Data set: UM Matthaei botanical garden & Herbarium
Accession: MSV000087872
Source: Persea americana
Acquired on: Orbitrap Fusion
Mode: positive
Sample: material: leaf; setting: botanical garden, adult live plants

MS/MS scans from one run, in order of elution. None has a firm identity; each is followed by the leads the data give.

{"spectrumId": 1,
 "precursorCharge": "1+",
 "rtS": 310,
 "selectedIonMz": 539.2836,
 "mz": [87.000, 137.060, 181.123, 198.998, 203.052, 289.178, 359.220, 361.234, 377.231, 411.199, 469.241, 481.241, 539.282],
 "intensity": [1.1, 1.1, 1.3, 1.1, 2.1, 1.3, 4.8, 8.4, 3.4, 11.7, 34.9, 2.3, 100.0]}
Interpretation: C26H44NaO10+; most likely C26H44O10 as [M+Na]+. No structure assigned. Estimated probability 0.83.
Annotated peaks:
203.052 C6H12NaO6+
359.220 C20H32NaO4+
361.234 C20H34NaO4+
377.231 C20H34NaO5+
411.199 C19H32NaO8+
469.241 C22H38NaO9+ (loss of C4H6O)
481.241 C23H38NaO9+ (loss of C3H6O)
539.282 precursor

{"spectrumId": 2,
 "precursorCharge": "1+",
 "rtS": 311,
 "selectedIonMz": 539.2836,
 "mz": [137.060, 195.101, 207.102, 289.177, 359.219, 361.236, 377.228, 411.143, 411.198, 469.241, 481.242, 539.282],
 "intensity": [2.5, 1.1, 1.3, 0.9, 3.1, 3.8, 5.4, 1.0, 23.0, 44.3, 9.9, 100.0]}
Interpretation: C26H44NaO10+; most likely C26H44O10 as [M+Na]+. No structure assigned. Estimated probability 0.82.
Annotated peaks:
137.060 C8H9O2+
359.219 C20H32NaO4+
411.198 C19H32NaO8+
469.241 C22H38NaO9+ (loss of C4H6O)
539.282 precursor

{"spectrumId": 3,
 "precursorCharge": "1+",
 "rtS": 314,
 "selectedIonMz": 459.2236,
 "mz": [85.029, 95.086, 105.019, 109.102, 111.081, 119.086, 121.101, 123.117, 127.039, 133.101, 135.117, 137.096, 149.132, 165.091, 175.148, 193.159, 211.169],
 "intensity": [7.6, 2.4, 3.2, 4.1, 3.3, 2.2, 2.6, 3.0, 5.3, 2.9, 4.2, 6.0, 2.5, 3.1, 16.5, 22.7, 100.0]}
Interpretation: [M+H]+ of C22H34O10; a weak lead is CC1=CC(=O)CC(C)(C)C1CCC(C)OC1OC(COC(=O)CC(=O)O)C(O)C(O)C1O or something close to it. Estimated probability 0.66.
Structure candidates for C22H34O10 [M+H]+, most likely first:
66% CC1=CC(=O)CC(C)(C)C1CCC(C)OC1OC(COC(=O)CC(=O)O)C(O)C(O)C1O
34% none of these
Annotated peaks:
85.029 C4H5O2+
109.102 C8H13+
127.039 C6H7O3+
135.117 C10H15+
137.096 C9H13O+
175.148 C13H19+
193.159 C13H21O+
211.169 C13H23O2+

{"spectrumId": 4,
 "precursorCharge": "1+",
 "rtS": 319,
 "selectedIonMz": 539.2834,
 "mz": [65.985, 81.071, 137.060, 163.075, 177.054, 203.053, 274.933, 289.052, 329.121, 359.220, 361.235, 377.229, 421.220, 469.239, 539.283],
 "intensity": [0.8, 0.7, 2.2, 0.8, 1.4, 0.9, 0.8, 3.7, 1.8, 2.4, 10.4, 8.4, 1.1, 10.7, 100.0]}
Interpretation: C26H44NaO10+; most likely C26H44O10 as [M+Na]+. No structure assigned. Estimated probability 0.79.
Annotated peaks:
81.071 C6H9+
137.060 C8H9O2+
163.075 C10H11O2+
177.054 C10H9O3+
203.053 C6H12NaO6+
289.052 C9H14NaO9+
329.121 C13H22NaO8+
359.220 C20H32NaO4+
361.235 C20H34NaO4+
377.229 C20H34NaO5+
421.220 C21H34NaO7+
469.239 C22H38NaO9+ (loss of C4H6O)
539.283 precursor

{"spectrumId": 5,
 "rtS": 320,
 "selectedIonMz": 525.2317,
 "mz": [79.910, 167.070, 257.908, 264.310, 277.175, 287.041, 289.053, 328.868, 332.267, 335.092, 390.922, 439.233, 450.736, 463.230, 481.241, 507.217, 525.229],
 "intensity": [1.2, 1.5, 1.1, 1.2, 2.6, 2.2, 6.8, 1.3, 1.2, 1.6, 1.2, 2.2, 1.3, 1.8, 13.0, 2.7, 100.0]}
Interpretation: C24H38NaO11+; most likely C24H38O11 as [M+Na]+. No structure assigned. A better scan would help confirm this. Estimated probability 0.92.
Annotated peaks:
167.070 C9H11O3+
287.041 C11H11O9+
289.053 C9H14NaO9+
439.233 C23H35O8+ (loss of CH3NaO3)
463.230 C23H36NaO8+ (loss of CH2O3)
481.241 C23H38NaO9+ (loss of CO2)
525.229 precursor

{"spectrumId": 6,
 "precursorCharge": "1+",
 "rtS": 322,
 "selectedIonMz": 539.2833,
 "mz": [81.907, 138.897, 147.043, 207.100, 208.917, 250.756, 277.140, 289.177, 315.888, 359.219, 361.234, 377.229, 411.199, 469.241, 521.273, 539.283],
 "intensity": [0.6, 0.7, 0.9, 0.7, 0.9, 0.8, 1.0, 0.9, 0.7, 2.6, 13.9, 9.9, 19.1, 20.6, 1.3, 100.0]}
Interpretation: C26H44NaO10+; most likely C26H44O10 as [M+Na]+. No structure assigned. Estimated probability 0.82.
Annotated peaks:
147.043 C9H7O2+
289.177 C16H26NaO3+
359.219 C20H32NaO4+
361.234 C20H34NaO4+
377.229 C20H34NaO5+
411.199 C19H32NaO8+
469.241 C22H38NaO9+ (loss of C4H6O)
521.273 C26H42NaO9+ (loss of H2O)
539.283 precursor

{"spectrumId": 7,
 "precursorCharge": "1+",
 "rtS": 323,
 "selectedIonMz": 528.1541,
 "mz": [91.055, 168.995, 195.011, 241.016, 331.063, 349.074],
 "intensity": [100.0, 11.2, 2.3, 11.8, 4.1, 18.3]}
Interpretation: Tentative formulas, best first: C23H30NO11S+ (100% of fragment height). Assuming C23H30NO11S+: fragments: 349.074 C17H17O6S+, 331.063 C17H15O5S+, 241.016 C10H9O5S+, 168.995 C7H5O3S+, 91.055 C7H7+.

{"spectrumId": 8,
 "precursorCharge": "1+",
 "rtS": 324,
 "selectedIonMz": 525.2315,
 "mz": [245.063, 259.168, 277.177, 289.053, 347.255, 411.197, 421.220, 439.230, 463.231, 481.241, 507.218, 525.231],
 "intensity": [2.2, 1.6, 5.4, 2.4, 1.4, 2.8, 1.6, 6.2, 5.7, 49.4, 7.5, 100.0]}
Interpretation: C24H38NaO11+; most likely C24H38O11 as [M+Na]+. No structure assigned. Estimated probability 0.90.
Annotated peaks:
245.063 C8H14NaO7+
277.177 C15H26NaO3+
289.053 C9H14NaO9+
439.230 C21H36NaO8+ (loss of C3H2O3)
463.231 C23H36NaO8+ (loss of CH2O3)
481.241 C23H38NaO9+ (loss of CO2)
507.218 C24H36NaO10+ (loss of H2O)
525.231 precursor

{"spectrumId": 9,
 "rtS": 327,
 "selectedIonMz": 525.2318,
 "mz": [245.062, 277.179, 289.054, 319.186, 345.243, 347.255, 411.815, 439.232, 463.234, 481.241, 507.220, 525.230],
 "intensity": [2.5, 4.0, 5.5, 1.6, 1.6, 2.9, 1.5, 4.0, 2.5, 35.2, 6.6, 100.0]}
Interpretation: C24H38NaO11+; most likely C24H38O11 as [M+Na]+. No structure assigned. Estimated probability 0.89.
Annotated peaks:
277.179 C17H25O3+
289.054 C9H14NaO9+
345.243 C22H33O3+
347.255 C20H36NaO3+
439.232 C21H36NaO8+ (loss of C3H2O3)
481.241 C23H38NaO9+ (loss of CO2)
507.220 C24H36NaO10+ (loss of H2O)
525.230 precursor

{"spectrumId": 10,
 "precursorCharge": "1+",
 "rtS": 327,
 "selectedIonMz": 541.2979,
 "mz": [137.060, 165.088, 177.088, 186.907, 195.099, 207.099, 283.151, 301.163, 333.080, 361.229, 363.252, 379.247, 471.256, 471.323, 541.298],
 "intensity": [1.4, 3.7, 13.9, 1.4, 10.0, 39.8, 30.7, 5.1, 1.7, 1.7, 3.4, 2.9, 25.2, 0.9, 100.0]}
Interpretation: Tentative formulas, best first: C26H46NaO10+ (91% of fragment height). The first would be C26H46O10 as [M+Na]+. Assuming C26H46NaO10+: fragment formulas: 471.256 C22H40NaO9+, 333.080 C11H18NaO10+, 301.163 C13H26NaO6+, 283.151 C13H24NaO5+, 207.099 C10H16NaO3+, 195.099 C9H16NaO3+, 177.088 C9H14NaO2+, 165.088 C8H14NaO2+.

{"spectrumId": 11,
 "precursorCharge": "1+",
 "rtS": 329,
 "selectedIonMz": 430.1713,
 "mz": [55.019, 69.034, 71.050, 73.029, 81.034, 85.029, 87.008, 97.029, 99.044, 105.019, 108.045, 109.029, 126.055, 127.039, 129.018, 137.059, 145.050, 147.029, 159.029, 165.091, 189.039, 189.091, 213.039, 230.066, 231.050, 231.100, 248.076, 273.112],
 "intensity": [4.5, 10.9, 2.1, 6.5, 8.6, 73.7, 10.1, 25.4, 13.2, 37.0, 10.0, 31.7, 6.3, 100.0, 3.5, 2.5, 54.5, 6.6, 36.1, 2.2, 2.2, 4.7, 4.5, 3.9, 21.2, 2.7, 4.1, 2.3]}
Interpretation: [M+NH4]+ of C19H24O10; a weak lead is C=CCc1ccc(OC2OC(COC(=O)CC(=O)O)C(O)C(O)C2O)c(OC)c1 or something close to it. Estimated probability 0.50.
Structure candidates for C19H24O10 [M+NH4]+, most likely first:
26% C=CCc1ccc(OC2OC(COC(=O)CC(=O)O)C(O)C(O)C2O)c(OC)c1
74% none of these
Annotated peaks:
55.019 C3H3O+
69.034 C4H5O+
73.029 C3H5O2+
81.034 C5H5O+
85.029 C4H5O2+
87.008 C3H3O3+
97.029 C5H5O2+
99.044 C5H7O2+
105.019 C3H5O4+
109.029 C6H5O2+
127.039 C6H7O3+
145.050 C6H9O4+
147.029 C5H7O5+
159.029 C6H7O5+
189.091 C12H13O2+
213.039 C9H9O6+
231.050 C9H11O7+
248.076 C9H14NO7+

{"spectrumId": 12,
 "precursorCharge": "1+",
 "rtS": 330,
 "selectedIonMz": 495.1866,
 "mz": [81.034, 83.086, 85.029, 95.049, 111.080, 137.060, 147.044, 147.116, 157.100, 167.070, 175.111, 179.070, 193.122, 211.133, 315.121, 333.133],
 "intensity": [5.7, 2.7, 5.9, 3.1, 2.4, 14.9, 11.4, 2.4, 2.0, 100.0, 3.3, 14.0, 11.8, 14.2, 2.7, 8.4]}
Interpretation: C24H31O11+; most likely C24H30O11 as [M+H]+. No structure assigned. Class: Flavonoids. Estimated probability 0.88.
Annotated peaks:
81.034 C5H5O+
85.029 C4H5O2+
137.060 C8H9O2+
147.044 C9H7O2+
167.070 C9H11O3+
179.070 C10H11O3+
193.122 C12H17O2+
211.133 C12H19O3+
333.133 C18H21O6+

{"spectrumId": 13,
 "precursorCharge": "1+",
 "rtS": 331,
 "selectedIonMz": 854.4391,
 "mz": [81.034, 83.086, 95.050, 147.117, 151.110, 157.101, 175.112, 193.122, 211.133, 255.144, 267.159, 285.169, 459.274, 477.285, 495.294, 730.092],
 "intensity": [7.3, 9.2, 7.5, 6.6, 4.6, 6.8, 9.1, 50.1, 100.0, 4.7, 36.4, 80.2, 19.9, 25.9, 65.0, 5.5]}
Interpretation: Tentative composition C39H68NO19+. Estimated probability 0.68.
Annotated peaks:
81.034 C5H5O+
83.086 C6H11+
95.050 C6H7O+
147.117 C11H15+
157.101 C12H13+
175.112 C12H15O+
193.122 C12H17O2+
211.133 C12H19O3+
255.144 C10H23O7+
267.159 C15H23O4+
285.169 C15H25O5+
459.274 C27H39O6+
477.285 C27H41O7+
495.294 C27H43O8+

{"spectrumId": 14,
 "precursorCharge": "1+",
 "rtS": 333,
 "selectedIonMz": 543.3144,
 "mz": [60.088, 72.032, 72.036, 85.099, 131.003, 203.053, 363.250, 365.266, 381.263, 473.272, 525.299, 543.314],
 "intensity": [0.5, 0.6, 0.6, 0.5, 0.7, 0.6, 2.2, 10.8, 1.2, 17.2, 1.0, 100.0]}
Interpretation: Tentative composition C26H48NaO10+. Another ion of the same compound would help confirm this. Estimated probability 0.70.
Annotated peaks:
363.250 C20H36NaO4+
365.266 C20H38NaO4+
473.272 C22H42NaO9+ (loss of C4H6O)
543.314 precursor

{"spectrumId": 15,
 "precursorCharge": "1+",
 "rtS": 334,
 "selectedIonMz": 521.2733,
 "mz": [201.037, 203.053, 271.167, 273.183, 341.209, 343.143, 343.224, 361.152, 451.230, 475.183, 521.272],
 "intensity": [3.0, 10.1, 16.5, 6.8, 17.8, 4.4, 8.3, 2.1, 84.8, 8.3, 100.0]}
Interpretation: C26H42NaO9+; most likely C26H42O9 as [M+Na]+. No structure assigned. Estimated probability 0.89.
Annotated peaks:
203.053 C6H12NaO6+
271.167 C16H24NaO2+
273.183 C16H26NaO2+
341.209 C20H30NaO3+
343.224 C20H32NaO3+
451.230 C22H36NaO8+ (loss of C4H6O)
521.272 precursor

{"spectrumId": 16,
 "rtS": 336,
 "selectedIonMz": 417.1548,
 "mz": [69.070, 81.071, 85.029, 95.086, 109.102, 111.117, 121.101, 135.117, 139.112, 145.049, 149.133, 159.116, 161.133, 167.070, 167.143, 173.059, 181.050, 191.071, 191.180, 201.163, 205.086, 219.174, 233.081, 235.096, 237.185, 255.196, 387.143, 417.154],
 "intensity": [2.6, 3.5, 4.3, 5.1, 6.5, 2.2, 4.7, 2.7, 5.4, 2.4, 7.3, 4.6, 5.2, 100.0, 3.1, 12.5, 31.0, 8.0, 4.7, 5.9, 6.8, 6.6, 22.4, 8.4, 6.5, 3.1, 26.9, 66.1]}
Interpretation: [M+H-H2O]+ of C22H26O9; best candidate, uncertain: Ciwujiatone, COc1cc(C(=O)C2COC(c3cc(OC)c(O)c(OC)c3)C2CO)cc(OC)c1O. Estimated probability 0.56.
Structure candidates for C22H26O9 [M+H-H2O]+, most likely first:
56% Ciwujiatone, COc1cc(C(=O)C2COC(c3cc(OC)c(O)c(OC)c3)C2CO)cc(OC)c1O
3% COc1cc(C2OCC3C2COC3(O)c2cc(OC)c(O)c(OC)c2)cc(OC)c1O (in silico)
41% none of these
Annotated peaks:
85.029 C4H5O2+
95.086 C7H11+
109.102 C8H13+
121.101 C9H13+
139.112 C9H15O+
149.133 C11H17+
159.116 C12H15+
161.133 C12H17+
167.070 C9H11O3+
173.059 C11H9O2+
181.050 C9H9O4+
191.071 C11H11O3+
201.163 C15H21+
205.086 C12H13O3+
233.081 C13H13O4+
235.096 C13H15O4+
387.143 C21H23O7+ (loss of CH2O)
417.154 precursor

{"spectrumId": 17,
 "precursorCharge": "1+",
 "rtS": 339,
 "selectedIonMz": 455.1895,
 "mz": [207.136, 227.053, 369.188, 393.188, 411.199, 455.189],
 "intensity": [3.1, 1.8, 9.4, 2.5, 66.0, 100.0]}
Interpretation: C20H32NaO10+; most likely C20H32O10 as [M+Na]+. No structure assigned. Estimated probability 0.81.
Annotated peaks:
207.136 C11H20NaO2+
369.188 C17H30NaO7+ (loss of C3H2O3)
411.199 C19H32NaO8+ (loss of CO2)
455.189 precursor

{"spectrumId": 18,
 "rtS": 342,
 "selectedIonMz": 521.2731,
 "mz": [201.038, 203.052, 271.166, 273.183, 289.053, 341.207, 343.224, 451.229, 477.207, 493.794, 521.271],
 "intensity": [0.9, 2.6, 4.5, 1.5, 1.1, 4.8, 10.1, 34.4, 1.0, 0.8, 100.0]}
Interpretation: C26H42NaO9+; most likely C26H42O9 as [M+Na]+. No structure assigned. Estimated probability 0.89.
Annotated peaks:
203.052 C6H12NaO6+
271.166 C16H24NaO2+
273.183 C16H26NaO2+
343.224 C20H32NaO3+
451.229 C22H36NaO8+ (loss of C4H6O)
521.271 precursor

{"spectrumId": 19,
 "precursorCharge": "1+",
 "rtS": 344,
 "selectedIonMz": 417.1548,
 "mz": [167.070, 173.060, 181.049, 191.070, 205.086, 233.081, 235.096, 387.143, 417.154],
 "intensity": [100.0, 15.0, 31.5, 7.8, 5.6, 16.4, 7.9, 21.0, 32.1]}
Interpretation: [M+H-H2O]+ of C22H26O9; best candidate, uncertain: Ciwujiatone, COc1cc(C(=O)C2COC(c3cc(OC)c(O)c(OC)c3)C2CO)cc(OC)c1O. Class: Furanoid lignans. Estimated probability 0.60.
Structure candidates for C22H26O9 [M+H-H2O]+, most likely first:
60% Ciwujiatone, COc1cc(C(=O)C2COC(c3cc(OC)c(O)c(OC)c3)C2CO)cc(OC)c1O
3% COc1cc(C2OCC3C2COC3(O)c2cc(OC)c(O)c(OC)c2)cc(OC)c1O (in silico)
37% none of these
Annotated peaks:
167.070 C9H11O3+
173.060 C11H9O2+
181.049 C9H9O4+
191.070 C11H11O3+
205.086 C12H13O3+
233.081 C13H13O4+
235.096 C13H15O4+
387.143 C21H23O7+ (loss of CH2O)
417.154 precursor
